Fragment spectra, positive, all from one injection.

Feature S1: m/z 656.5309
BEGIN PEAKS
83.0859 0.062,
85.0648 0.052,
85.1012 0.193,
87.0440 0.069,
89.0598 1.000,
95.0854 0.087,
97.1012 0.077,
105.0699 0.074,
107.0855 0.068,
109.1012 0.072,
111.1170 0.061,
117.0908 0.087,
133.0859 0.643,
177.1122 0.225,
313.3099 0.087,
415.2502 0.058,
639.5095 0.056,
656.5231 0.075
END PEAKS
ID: Tentatively CCCCCCCCCCCCCCCCOCCOCCOCCOCCOCCOCCOCCOCCOCCO or a related isomer (C34H70O10, [M+NH4]+). (p = 0.64). RT = 11.8 min.
Assigned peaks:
m/z 83.0859 C6H11+
m/z 85.0648 C5H9O+
m/z 85.1012 C6H13+
m/z 87.0440 C4H7O2+
m/z 95.0854 C7H11+
m/z 97.1012 C7H13+
m/z 105.0699 C8H9+
m/z 107.0855 C8H11+
m/z 109.1012 C8H13+
m/z 111.1170 C8H15+
m/z 117.0908 C6H13O2+
m/z 313.3099 C20H41O2+
m/z 656.5231 C34H74NO10+ precursor
Structure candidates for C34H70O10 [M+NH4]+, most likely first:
0.64 CCCCCCCCCCCCCCCCOCCOCCOCCOCCOCCOCCOCCOCCOCCO
0.36 other

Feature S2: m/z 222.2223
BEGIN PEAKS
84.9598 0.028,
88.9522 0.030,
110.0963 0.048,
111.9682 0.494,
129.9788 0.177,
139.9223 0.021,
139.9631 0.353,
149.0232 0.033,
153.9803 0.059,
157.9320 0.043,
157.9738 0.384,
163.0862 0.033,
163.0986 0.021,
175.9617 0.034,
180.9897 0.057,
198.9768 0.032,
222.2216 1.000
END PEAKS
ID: Small ions: 110.0963 C7H12N+. RT = 13.1 min

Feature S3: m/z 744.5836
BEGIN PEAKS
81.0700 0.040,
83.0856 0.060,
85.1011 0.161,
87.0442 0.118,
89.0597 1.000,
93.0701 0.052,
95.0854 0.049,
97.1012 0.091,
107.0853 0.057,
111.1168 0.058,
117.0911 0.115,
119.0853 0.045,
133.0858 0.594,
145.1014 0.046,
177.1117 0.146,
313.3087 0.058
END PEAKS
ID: Tentatively CCCCCCCCCCCCCCCCOCCOCCOCCOCCOCCOCCOCCOCCOCCOCCOCCO or a related isomer (C38H78O12, [M+NH4]+). Likely class: Organooxygen compounds. (p = 0.61). RT = 11.8 min.
Assigned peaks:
m/z 81.0700 C6H9+
m/z 83.0856 C6H11+
m/z 85.1011 C6H13+
m/z 87.0442 C4H7O2+
m/z 89.0597 C4H9O2+
m/z 93.0701 C7H9+
m/z 95.0854 C7H11+
m/z 97.1012 C7H13+
m/z 107.0853 C8H11+
m/z 111.1168 C8H15+
m/z 117.0911 C6H13O2+
m/z 119.0853 C9H11+
m/z 133.0858 C6H13O3+
m/z 145.1014 C11H13+
m/z 177.1117 C8H17O4+
Structure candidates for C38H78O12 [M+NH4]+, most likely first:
0.61 CCCCCCCCCCCCCCCCOCCOCCOCCOCCOCCOCCOCCOCCOCCOCCOCCO
0.39 other

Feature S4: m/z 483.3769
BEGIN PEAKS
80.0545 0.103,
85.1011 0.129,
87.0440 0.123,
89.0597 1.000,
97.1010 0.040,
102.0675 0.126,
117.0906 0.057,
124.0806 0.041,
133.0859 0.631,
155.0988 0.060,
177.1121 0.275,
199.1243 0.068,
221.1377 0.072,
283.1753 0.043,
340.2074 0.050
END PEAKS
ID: Small ions: 133.0859 C6H13O3+, 117.0906 C6H13O2+, 89.0597 C4H9O2+, 87.0440 C4H7O2+, 85.1011 C6H13+. RT = 12.5 min

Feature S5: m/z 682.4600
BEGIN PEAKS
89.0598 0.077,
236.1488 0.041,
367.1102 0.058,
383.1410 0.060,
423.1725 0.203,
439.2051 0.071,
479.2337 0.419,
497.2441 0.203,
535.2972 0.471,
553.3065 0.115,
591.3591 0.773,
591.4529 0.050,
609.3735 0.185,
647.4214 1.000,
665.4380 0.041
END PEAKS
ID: Losses from the precursor: H2O + NH3 to 647.4214. Small ions: 89.0598 C4H9O2+. RT = 13.0 min

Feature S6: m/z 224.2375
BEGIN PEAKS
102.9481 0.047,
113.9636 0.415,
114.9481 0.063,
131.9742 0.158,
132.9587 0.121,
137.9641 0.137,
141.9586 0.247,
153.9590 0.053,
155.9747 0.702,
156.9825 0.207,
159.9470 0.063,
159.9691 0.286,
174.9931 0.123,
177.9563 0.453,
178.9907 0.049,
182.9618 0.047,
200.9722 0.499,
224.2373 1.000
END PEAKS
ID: Likely inorganic or metal-containing ion. A better scan would help confirm this. (p = 0.78). RT = 13.1 min

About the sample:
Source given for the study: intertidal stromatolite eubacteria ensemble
MS platform: Q Exactive
Preparation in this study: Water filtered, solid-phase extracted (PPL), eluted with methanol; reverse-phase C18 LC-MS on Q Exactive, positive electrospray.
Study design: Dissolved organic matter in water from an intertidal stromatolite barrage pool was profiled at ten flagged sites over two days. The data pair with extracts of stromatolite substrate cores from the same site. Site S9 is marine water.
Site: S10
Extract: methanol (100%)
Method: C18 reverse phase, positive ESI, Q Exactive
Setting: stromatolite barrage pool
Material: pool water (dissolved organic matter)
Project: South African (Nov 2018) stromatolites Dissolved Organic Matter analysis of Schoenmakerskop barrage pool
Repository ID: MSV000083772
